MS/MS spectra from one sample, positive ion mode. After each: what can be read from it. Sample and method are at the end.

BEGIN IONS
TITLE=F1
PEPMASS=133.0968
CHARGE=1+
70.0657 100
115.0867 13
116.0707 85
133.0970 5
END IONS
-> [M+H]+ of C5H12N2O2, probably Ornithine, NCCCC(N)C(=O)O. Likely class: Carboxylic acids and derivatives. tR 11.3 min. CE 35.
Possible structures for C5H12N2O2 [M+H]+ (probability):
- Ornithine, NCCCC(N)C(=O)O (0.83)
- not listed (0.17)
Annotated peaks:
- 133.0970 = C5H13N2O2+ precursor
- 116.0707 = C5H10NO2+ loss of NH3
- 115.0867 = C5H11N2O+ loss of H2O
- 70.0657 = C4H8N+ loss of CH5NO2

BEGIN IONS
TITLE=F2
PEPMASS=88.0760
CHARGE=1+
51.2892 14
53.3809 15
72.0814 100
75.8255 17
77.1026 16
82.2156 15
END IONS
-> The ion is C4H10NO+. This scan alone may not settle the call. tR 11.4 min. CE 35.

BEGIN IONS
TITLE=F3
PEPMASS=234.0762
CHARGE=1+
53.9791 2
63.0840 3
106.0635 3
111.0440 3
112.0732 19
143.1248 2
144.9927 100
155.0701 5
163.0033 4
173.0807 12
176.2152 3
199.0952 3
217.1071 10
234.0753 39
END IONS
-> Tentatively C[N+](C)(CCO)CCCS(=O)(=O)[O-] (C7H17NO4S, [M+Na]+). Likely class: Organic sulfonic acids and derivatives. tR 11.4 min. CE 35.
Possible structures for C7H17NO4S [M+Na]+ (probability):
- C[N+](C)(CCO)CCCS(=O)(=O)[O-] (0.58)
- not listed (0.42)
Annotated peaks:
- 234.0753 = C7H17NNaO4S+ precursor
- 163.0033 = C3H8NaO4S+ loss of C4H9N
- 144.9927 = C3H6NaO3S+ loss of C4H11NO
- 112.0732 = C4H11NNaO+

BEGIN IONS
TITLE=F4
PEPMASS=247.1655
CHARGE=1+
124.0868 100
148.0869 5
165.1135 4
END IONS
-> Ion formula probably C12H19N6+. tR 11.4 min. CE 35.
Annotated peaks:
- 165.1135 = C8H13N4+ loss of C4H6N2
- 148.0869 = C8H10N3+ loss of C4H9N3
- 124.0868 = C6H10N3+

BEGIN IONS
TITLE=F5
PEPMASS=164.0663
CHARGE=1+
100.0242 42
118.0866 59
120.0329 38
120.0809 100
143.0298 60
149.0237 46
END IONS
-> Likely magnesium adduct ion: MgC6H10N3O+. This scan alone may not settle the call. tR 11.4 min. CE 35.

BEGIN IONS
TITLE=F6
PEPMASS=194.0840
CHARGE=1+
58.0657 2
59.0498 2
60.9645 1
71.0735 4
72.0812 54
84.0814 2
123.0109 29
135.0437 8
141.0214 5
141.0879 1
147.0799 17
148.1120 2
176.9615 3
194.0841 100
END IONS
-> Ion formula probably C7H16NO3S+. tR 11.5 min. CE 35.
Annotated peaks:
- 194.0841 = C7H16NO3S+ precursor
- 123.0109 = C3H7O3S+ loss of C4H9N
- 72.0812 = C4H10N+

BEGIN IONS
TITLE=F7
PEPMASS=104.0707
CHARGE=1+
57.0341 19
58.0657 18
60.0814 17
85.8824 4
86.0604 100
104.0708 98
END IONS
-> Tentatively 3-aminoisobutanoic acid, CC(CN)C(=O)O (C4H9NO2, [M+H]+). tR 11.7 min. CE 35.
Possible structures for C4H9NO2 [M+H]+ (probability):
- 3-aminoisobutanoic acid, CC(CN)C(=O)O (0.62)
- not listed (0.38)
Annotated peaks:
- 104.0708 = C4H10NO2+ precursor
- 86.0604 = C4H8NO+ loss of H2O
- 60.0814 = C3H10N+ loss of CO2
- 58.0657 = C3H8N+ loss of CH2O2
- 57.0341 = C3H5O+ loss of CH5NO

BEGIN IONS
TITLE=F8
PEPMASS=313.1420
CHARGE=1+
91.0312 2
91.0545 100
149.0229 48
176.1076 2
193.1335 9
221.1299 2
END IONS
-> Likely Benzyl butyl phthalate, CCCCOC(=O)c1ccccc1C(=O)OCc1ccccc1 or a close isomer (C19H20O4, [M+H]+). tR 11.7 min. CE 35.
Possible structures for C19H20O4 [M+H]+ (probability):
- Benzyl butyl phthalate, CCCCOC(=O)c1ccccc1C(=O)OCc1ccccc1 (0.86)
- not listed (0.14)
Annotated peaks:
- 149.0229 = C8H5O3+
- 91.0545 = C7H7+

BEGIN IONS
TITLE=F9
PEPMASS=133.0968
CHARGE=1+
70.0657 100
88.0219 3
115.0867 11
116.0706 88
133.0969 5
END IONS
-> [M+H]+ of C5H12N2O2, probably Ornithine, NCCCC(N)C(=O)O. Likely class: Carboxylic acids and derivatives. tR 11.7 min. CE 35.
Possible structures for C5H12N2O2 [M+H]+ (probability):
- Ornithine, NCCCC(N)C(=O)O (0.83)
- not listed (0.17)
Annotated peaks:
- 133.0969 = C5H13N2O2+ precursor
- 116.0706 = C5H10NO2+ loss of NH3
- 115.0867 = C5H11N2O+ loss of H2O
- 70.0657 = C4H8N+ loss of CH5NO2

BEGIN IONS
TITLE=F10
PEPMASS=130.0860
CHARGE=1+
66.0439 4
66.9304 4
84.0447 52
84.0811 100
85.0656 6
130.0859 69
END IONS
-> Likely formula C6H11NO2 ([M+H]+, ion C6H12NO2+). Likely class: Carboxylic acids and derivatives. tR 11.7 min. CE 35.
Possible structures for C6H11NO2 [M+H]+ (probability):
- Pipecolic acid, O=C(O)C1CCCCN1 (0.26)
- cycloleucine, NC1(C(=O)O)CCCC1 (0.08)
- N-Methyl-L-proline, CN1CCCC1C(=O)O (0.03)
- not listed (0.63)
Annotated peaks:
- 130.0859 = C6H12NO2+ precursor
- 85.0656 = C5H9O+ loss of CH3NO
- 84.0811 = C5H10N+ loss of CH2O2
- 84.0447 = C4H6NO+ loss of C2H6O

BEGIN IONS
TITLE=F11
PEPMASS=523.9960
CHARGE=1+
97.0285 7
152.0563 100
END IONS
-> Tentatively Guanosine triphosphate, Nc1nc2c(ncn2C2OC(COP(=O)(O)OP(=O)(O)OP(=O)(O)O)C(O)C2O)c(=O)[nH]1 (C10H16N5O14P3, [M+H]+). Likely class: Purine nucleotides. tR 11.7 min. CE 35.
Possible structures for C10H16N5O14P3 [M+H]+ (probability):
- Guanosine triphosphate, Nc1nc2c(ncn2C2OC(COP(=O)(O)OP(=O)(O)OP(=O)(O)O)C(O)C2O)c(=O)[nH]1 (0.64)
- N=c1nc(O)c2ncn(C3OC(COP(=O)(O)OP(=O)(O)O)C(OP(=O)(O)O)C3O)c2[nH]1 (0.05)
- 8-hydroxy-ATP, Nc1ncnc2c1nc(O)n2C1OC(COP(=O)(O)OP(=O)(O)OP(=O)(O)O)C(O)C1O (0.05)
- not listed (0.26)
Annotated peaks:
- 97.0285 = C5H5O2+

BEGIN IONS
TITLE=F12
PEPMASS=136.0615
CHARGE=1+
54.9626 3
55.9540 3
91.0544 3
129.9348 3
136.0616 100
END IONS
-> Ion formula probably C5H6N5+. The spectrum may be mixed. tR 11.8 min. CE 35.

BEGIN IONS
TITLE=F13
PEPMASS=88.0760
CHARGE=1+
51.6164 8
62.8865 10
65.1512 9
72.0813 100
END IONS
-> The ion is C4H10NO+. This scan alone may not settle the call. tR 11.8 min. CE 35.

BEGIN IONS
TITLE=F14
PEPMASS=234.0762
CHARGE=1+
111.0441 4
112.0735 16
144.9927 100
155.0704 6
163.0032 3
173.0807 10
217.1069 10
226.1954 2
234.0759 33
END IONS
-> Tentatively C[N+](C)(CCO)CCCS(=O)(=O)[O-] (C7H17NO4S, [M+Na]+). tR 11.8 min. CE 35.
Possible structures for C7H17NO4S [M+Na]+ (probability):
- C[N+](C)(CCO)CCCS(=O)(=O)[O-] (0.59)
- not listed (0.41)
Annotated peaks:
- 234.0759 = C7H17NNaO4S+ precursor
- 144.9927 = C3H6NaO3S+ loss of C4H11NO
- 112.0735 = C4H11NNaO+

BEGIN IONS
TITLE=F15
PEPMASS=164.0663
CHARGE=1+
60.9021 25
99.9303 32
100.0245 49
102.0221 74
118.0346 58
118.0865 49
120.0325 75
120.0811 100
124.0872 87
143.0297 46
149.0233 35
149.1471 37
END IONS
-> Likely magnesium adduct ion: MgC6H10N3O+. This scan alone may not settle the call. tR 11.9 min. CE 35.

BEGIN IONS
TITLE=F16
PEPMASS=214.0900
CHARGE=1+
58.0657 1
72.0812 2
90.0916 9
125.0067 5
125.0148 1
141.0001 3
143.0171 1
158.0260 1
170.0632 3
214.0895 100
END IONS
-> Ion formula probably C7H18NO4S+. The selected precursor is its M+2 isotope peak. tR 11.9 min. CE 35.

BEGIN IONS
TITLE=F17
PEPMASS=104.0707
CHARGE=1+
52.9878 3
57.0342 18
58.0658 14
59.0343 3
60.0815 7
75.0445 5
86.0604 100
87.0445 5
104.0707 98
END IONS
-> Tentatively 3-aminoisobutanoic acid, CC(CN)C(=O)O (C4H9NO2, [M+H]+). tR 12.1 min. CE 35.
Possible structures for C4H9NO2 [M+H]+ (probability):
- 3-aminoisobutanoic acid, CC(CN)C(=O)O (0.62)
- not listed (0.38)
Annotated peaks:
- 104.0707 = C4H10NO2+ precursor
- 87.0445 = C4H7O2+ loss of NH3
- 86.0604 = C4H8NO+ loss of H2O
- 75.0445 = C3H7O2+ loss of CH3N
- 60.0815 = C3H10N+ loss of CO2
- 58.0658 = C3H8N+ loss of CH2O2
- 57.0342 = C3H5O+ loss of CH5NO

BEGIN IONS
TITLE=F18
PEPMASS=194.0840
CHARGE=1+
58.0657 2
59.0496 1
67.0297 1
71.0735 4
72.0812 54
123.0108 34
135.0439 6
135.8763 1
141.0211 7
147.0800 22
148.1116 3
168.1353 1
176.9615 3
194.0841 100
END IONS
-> Ion formula probably C7H16NO3S+. tR 12.1 min. CE 35.
Annotated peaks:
- 194.0841 = C7H16NO3S+ precursor
- 123.0108 = C3H7O3S+ loss of C4H9N
- 72.0812 = C4H10N+

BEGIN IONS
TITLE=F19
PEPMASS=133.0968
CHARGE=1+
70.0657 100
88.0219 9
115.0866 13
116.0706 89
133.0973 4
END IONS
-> [M+H]+ of C5H12N2O2, probably Ornithine, NCCCC(N)C(=O)O. Likely class: Carboxylic acids and derivatives. tR 12.1 min. CE 35.
Possible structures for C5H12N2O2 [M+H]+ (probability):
- Ornithine, NCCCC(N)C(=O)O (0.83)
- not listed (0.17)
Annotated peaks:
- 133.0973 = C5H13N2O2+ precursor
- 116.0706 = C5H10NO2+ loss of NH3
- 115.0866 = C5H11N2O+ loss of H2O
- 70.0657 = C4H8N+ loss of CH5NO2

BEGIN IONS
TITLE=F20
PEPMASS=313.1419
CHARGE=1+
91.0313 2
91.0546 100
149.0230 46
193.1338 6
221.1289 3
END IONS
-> Likely Benzyl butyl phthalate, CCCCOC(=O)c1ccccc1C(=O)OCc1ccccc1 or a close isomer (C19H20O4, [M+H]+). tR 12.1 min. CE 35.
Possible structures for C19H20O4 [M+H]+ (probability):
- Benzyl butyl phthalate, CCCCOC(=O)c1ccccc1C(=O)OCc1ccccc1 (0.86)
- not listed (0.14)
Annotated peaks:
- 149.0230 = C8H5O3+
- 91.0546 = C7H7+

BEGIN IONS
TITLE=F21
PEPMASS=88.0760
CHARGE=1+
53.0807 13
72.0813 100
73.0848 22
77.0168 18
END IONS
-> The ion is C4H10NO+. This scan alone may not settle the call. tR 12.2 min. CE 35.

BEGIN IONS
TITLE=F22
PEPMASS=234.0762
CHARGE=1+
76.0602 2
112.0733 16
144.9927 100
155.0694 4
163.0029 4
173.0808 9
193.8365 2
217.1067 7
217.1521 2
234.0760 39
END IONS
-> Tentatively C[N+](C)(CCO)CCCS(=O)(=O)[O-] (C7H17NO4S, [M+Na]+). Likely class: Organic sulfonic acids and derivatives. tR 12.3 min. CE 35.
Possible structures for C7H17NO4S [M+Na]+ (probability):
- C[N+](C)(CCO)CCCS(=O)(=O)[O-] (0.59)
- not listed (0.41)
Annotated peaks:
- 234.0760 = C7H17NNaO4S+ precursor
- 163.0029 = C3H8NaO4S+ loss of C4H9N
- 144.9927 = C3H6NaO3S+ loss of C4H11NO
- 112.0733 = C4H11NNaO+

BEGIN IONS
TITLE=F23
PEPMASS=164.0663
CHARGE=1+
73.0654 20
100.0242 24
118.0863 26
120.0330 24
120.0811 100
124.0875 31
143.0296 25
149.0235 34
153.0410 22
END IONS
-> Likely magnesium adduct ion: MgC6H10N3O+. This scan alone may not settle the call. tR 12.3 min. CE 35.

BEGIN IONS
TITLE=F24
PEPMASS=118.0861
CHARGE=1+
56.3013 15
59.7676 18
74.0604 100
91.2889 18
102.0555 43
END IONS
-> The ion is C5H12NO2+. tR 12.4 min. CE 35.
Annotated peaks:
- 102.0555 = C4H8NO2+ loss of CH4
- 74.0604 = C3H8NO+ loss of C2H4O

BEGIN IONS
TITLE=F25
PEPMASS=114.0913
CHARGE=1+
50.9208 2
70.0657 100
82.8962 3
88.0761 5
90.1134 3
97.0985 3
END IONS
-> Likely formula C6H11NO ([M+H]+, ion C6H12NO+). tR 12.5 min. CE 35.
Possible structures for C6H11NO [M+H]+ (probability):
- 2,4,5-trimethyl-2,5-dihydro-1,3-oxazole, CC1=NC(C)OC1C (0.28)
- not listed (0.72)
Annotated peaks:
- 88.0761 = C4H10NO+ loss of C2H2
- 70.0657 = C4H8N+ loss of C2H4O

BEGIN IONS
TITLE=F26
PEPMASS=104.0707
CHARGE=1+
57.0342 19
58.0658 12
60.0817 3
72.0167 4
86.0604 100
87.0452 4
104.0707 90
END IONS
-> Tentatively 3-aminoisobutanoic acid, CC(CN)C(=O)O (C4H9NO2, [M+H]+). tR 12.5 min. CE 35.
Possible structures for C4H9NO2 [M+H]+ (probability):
- 3-aminoisobutanoic acid, CC(CN)C(=O)O (0.62)
- not listed (0.38)
Annotated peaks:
- 104.0707 = C4H10NO2+ precursor
- 87.0452 = C4H7O2+ loss of NH3
- 86.0604 = C4H8NO+ loss of H2O
- 58.0658 = C3H8N+ loss of CH2O2
- 57.0342 = C3H5O+ loss of CH5NO

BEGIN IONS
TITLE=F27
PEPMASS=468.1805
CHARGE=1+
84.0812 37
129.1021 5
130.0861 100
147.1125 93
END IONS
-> By mass alone: 84.0812 C5H10N+. Commonly read as 84.0812 (lysine or pipecolate immonium), though other structures fit. tR 12.5 min. CE 35.

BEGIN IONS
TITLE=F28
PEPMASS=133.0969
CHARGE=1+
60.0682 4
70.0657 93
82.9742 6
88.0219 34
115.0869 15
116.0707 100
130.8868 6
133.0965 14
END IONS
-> [M+H]+ of C5H12N2O2, probably Ornithine, NCCCC(N)C(=O)O. Likely class: Carboxylic acids and derivatives. tR 12.5 min. CE 35.
Possible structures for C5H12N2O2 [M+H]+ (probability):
- Ornithine, NCCCC(N)C(=O)O (0.81)
- not listed (0.19)
Annotated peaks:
- 133.0965 = C5H13N2O2+ precursor
- 116.0707 = C5H10NO2+ loss of NH3
- 115.0869 = C5H11N2O+ loss of H2O
- 70.0657 = C4H8N+ loss of CH5NO2

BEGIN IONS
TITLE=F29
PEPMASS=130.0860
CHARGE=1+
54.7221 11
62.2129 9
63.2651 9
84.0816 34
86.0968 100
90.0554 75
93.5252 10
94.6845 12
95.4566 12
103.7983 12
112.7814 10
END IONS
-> The ion is C6H12NO2+. tR 12.6 min. CE 35.
Possible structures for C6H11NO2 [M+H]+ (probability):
- 2-(prop-1-en-2-ylamino)propanoic acid, C=C(C)NC(C)C(=O)O (0.23)
- not listed (0.77)
Annotated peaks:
- 90.0554 = C3H8NO2+ loss of C3H4
- 86.0968 = C5H12N+ loss of CO2
- 84.0816 = C5H10N+ loss of CH2O2

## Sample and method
Organism or sample type: Mus musculus
Instrument: Thermo Q Exactive Orbitrap
Sample metadata: genotype: wild type dam; health: normal pregnancy (euglycemic); treatment: 13C-glucose infusion of dam for 3 hours; material: fetal brain; time: embryonic day 10
Title: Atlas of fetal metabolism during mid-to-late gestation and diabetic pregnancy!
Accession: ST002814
